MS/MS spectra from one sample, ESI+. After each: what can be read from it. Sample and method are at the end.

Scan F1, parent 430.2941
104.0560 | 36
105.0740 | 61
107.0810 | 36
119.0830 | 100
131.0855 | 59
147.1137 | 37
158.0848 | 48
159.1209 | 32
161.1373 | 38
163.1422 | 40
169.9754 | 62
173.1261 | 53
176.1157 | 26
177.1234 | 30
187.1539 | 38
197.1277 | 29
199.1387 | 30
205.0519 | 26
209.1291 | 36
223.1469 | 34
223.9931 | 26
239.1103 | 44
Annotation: Tentative composition C26H40NO4+. This scan alone may not settle the call. Much of the strong signal is not assigned to this ion. Retention time: 1309 s.

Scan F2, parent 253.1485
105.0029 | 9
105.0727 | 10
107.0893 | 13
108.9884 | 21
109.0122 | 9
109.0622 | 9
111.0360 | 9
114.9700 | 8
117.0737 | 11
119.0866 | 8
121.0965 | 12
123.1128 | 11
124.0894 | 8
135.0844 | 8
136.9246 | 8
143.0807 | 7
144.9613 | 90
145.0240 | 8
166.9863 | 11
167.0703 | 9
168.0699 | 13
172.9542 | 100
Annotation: Precursor loses C6H10O4 to 107.0893. Retention time: 1310 s.

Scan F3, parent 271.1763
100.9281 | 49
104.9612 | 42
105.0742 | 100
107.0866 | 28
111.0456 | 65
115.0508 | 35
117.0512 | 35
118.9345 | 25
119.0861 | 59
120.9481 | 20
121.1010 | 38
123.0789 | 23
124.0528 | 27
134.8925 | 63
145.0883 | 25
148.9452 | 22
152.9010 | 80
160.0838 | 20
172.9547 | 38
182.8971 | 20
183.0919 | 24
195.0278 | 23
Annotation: Small ions: 121.1010 C9H13+. Retention time: 1323 s.

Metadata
Listed for the study as a whole: rat, mouse
Instrument: 6530 QTOF/MS
Preparation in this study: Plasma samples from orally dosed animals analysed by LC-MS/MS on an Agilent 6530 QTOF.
This injection: time: 4 h; material: plasma
Study: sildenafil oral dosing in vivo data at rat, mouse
Keywords: sildenafil, in vivo, oral dosing, rat, mouse
Accession: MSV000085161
